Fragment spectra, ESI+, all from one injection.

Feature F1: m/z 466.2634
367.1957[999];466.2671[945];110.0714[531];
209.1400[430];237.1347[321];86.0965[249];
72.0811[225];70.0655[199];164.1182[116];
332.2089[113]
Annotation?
By mass alone: 164.1182 C9H14N3+, 110.0714 C5H8N3+, 86.0965 C5H12N+, 72.0811 C4H10N+, 70.0655 C4H8N+. Commonly read as 110.0714 (histidine immonium), 86.0965 (leucine or isoleucine immonium), 70.0655 (proline immonium), though other structures fit. RT = 119 s

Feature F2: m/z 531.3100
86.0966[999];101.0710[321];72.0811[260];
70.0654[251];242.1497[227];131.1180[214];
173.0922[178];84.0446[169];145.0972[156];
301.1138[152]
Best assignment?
By mass alone: 173.0922 C7H13N2O3+, 145.0972 C6H13N2O2+, 131.1180 C6H15N2O+, 101.0710 C4H9N2O+, 86.0966 C5H12N+, 84.0446 C4H6NO+, 72.0811 C4H10N+, 70.0654 C4H8N+. Commonly read as 86.0966 (leucine or isoleucine immonium), 84.0446 (glutamate or glutamine fragment), 70.0654 (proline immonium), though other structures fit. RT = 120 s

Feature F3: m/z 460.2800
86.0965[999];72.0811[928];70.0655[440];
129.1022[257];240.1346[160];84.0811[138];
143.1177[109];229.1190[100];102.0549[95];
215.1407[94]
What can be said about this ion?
Ranked ion formulas (unconfirmed): C25H38N3O5+ 0.56. The first would be C25H37N3O5 as [M+H]+. Under C25H38N3O5+: assigned ions: 240.1346 C11H18N3O3+, 229.1190 C10H17N2O4+, 143.1177 C7H15N2O+, 102.0549 C4H8NO2+, 86.0965 C5H12N+, 84.0811 C5H10N+, 72.0811 C4H10N+, 70.0655 C4H8N+. RT = 112 s

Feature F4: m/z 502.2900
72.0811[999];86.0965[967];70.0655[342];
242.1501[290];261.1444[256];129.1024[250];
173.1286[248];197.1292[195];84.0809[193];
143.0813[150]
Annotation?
By mass alone: 173.1286 C8H17N2O2+, 143.0813 C6H11N2O2+, 86.0965 C5H12N+, 84.0809 C5H10N+, 72.0811 C4H10N+, 70.0655 C4H8N+. Commonly read as 86.0965 (leucine or isoleucine immonium), 84.0809 (lysine or pipecolate immonium), 70.0655 (proline immonium), though other structures fit. Ranked ion formulas (unconfirmed): C27H40N3O6+ 0.11. RT = 112 s

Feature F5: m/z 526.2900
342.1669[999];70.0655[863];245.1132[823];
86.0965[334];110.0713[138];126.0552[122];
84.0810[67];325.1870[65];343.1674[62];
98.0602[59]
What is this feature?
By mass alone: 126.0552 C6H8NO2+, 110.0713 C5H8N3+, 98.0602 C5H8NO+, 86.0965 C5H12N+, 84.0810 C5H10N+, 70.0655 C4H8N+. Commonly read as 86.0965 (leucine or isoleucine immonium), 70.0655 (proline immonium), though other structures fit. RT = 113 s

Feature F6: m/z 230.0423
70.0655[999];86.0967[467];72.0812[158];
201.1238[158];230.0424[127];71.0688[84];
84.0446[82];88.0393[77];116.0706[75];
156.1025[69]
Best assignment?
Best ion formula, uncertain: C10H9NNaO4+. Another ion of the same compound would help confirm this. RT = 114 s

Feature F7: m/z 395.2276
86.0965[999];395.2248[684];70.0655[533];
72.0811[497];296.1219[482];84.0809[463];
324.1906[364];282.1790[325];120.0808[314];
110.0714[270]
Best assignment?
Ion C17H32N4NaO5+, likely [M+Na]+ of C17H32N4O5; structure open. Another ion of the same compound would help confirm this. RT = 113 s.
Peak formulas, by exact mass: 395.2248 C17H32N4NaO5+ (precursor) | 296.1219 C11H19N3NaO5+ | 282.1790 C12H25N3NaO3+ | 120.0808 C8H10N+ | 110.0714 C5H8N3+ | 86.0965 C5H12N+ | 84.0809 C5H10N+ | 72.0811 C4H10N+ | 70.0655 C4H8N+

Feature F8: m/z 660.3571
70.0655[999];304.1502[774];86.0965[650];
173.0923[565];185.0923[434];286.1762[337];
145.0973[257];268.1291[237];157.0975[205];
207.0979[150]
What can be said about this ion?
Best ion formula, uncertain: C28H50N7O11+. RT = 119 s.
Peak formulas, by exact mass: 304.1502 C12H22N3O6+ | 286.1762 C13H24N3O4+ | 268.1291 C12H18N3O4+ | 207.0979 C7H15N2O5+ | 185.0923 C8H13N2O3+ | 173.0923 C7H13N2O3+ | 157.0975 C7H13N2O2+ | 145.0973 C6H13N2O2+ | 86.0965 C5H12N+ | 70.0655 C4H8N+

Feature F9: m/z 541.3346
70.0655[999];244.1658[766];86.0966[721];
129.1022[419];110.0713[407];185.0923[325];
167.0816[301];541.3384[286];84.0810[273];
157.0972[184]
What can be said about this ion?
Ion C25H45N6O7+, likely [M+H]+ of C25H44N6O7; structure open. RT = 119 s.
Peak formulas, by exact mass: 541.3384 C25H45N6O7+ (precursor) | 244.1658 C11H22N3O3+ | 185.0923 C8H13N2O3+ | 167.0816 C8H11N2O2+ | 157.0972 C7H13N2O2+ | 110.0713 C5H8N3+ | 86.0966 C5H12N+ | 84.0810 C5H10N+ | 70.0655 C4H8N+

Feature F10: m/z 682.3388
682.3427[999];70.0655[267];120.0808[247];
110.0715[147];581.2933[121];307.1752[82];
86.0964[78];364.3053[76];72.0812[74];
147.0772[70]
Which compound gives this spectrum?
By mass alone: 120.0808 C8H10N+, 110.0715 C5H8N3+, 86.0964 C5H12N+, 72.0812 C4H10N+, 70.0655 C4H8N+. Commonly read as 120.0808 (phenylalanine immonium), 110.0715 (histidine immonium), 86.0964 (leucine or isoleucine immonium), though other structures fit. RT = 120 s

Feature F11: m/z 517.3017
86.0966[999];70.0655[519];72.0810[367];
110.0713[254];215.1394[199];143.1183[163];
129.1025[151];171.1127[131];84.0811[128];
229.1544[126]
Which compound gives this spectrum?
By mass alone: 171.1127 C8H15N2O2+, 143.1183 C7H15N2O+, 110.0713 C5H8N3+, 86.0966 C5H12N+, 84.0811 C5H10N+, 72.0810 C4H10N+, 70.0655 C4H8N+. Commonly read as 110.0713 (histidine immonium), 86.0966 (leucine or isoleucine immonium), 70.0655 (proline immonium), though other structures fit. Ranked ion formulas (unconfirmed): C27H41N4O6+ 0.30. RT = 119 s

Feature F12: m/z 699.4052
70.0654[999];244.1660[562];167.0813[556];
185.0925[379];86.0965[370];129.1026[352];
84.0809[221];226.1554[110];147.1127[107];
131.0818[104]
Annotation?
Best ion formula, uncertain: C31H55N8O10+. RT = 117 s.
Peak formulas, by exact mass: 244.1660 C11H22N3O3+ | 226.1554 C11H20N3O2+ | 185.0925 C8H13N2O3+ | 167.0813 C8H11N2O2+ | 147.1127 C6H15N2O2+ | 131.0818 C5H11N2O2+ | 86.0965 C5H12N+ | 84.0809 C5H10N+ | 70.0654 C4H8N+

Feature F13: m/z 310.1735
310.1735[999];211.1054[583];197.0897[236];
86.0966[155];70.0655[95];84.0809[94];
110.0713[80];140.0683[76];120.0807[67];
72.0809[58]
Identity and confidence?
Ion C13H25N3NaO4+, likely [M+Na]+ of C13H25N3O4; structure open. RT = 112 s.
Chance of each structure for C13H25N3O4 [M+Na]+: Gly-Ile-Val, CCC(C)C(NC(=O)CN)C(=O)NC(C(=O)O)C(C)C 13% | Gly-Leu-Val, CC(C)CC(NC(=O)CN)C(=O)NC(C(=O)O)C(C)C 4% | Ile-Gly-Val, CCC(C)C(N)C(=O)NCC(=O)NC(C(=O)O)C(C)C 3% | not listed 80%
Peak formulas, by exact mass: 310.1735 C13H25N3NaO4+ (precursor) | 211.1054 C8H16N2NaO3+ | 197.0897 C7H14N2NaO3+ | 140.0683 C5H11NNaO2+ | 120.0807 C8H10N+ | 110.0713 C5H8N3+ | 86.0966 C5H12N+ | 84.0809 C5H10N+ | 72.0809 C4H10N+ | 70.0655 C4H8N+

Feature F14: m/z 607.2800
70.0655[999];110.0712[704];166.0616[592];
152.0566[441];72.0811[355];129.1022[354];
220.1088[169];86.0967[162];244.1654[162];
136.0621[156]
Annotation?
By mass alone: 136.0621 C5H6N5+, 110.0712 C5H8N3+, 86.0967 C5H12N+, 72.0811 C4H10N+, 70.0655 C4H8N+. Commonly read as 136.0621 (protonated adenine), 110.0712 (histidine immonium), 86.0967 (leucine or isoleucine immonium), though other structures fit. RT = 114 s

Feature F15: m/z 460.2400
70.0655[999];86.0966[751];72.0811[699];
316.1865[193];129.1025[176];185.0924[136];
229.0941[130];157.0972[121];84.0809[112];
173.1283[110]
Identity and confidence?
Ion C19H34N5O8+, likely [M+H]+ of C19H33N5O8; structure open. A better scan would help confirm this. RT = 117 s.
Peak formulas, by exact mass: 316.1865 C14H26N3O5+ | 185.0924 C8H13N2O3+ | 173.1283 C8H17N2O2+ | 157.0972 C7H13N2O2+ | 86.0966 C5H12N+ | 84.0809 C5H10N+ | 72.0811 C4H10N+ | 70.0655 C4H8N+

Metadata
Source: Mus musculus
Mass spectrometer: Q Exactive
This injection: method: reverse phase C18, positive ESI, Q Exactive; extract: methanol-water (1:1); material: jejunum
Dataset: ABX 3D Mouse Plates 1-16
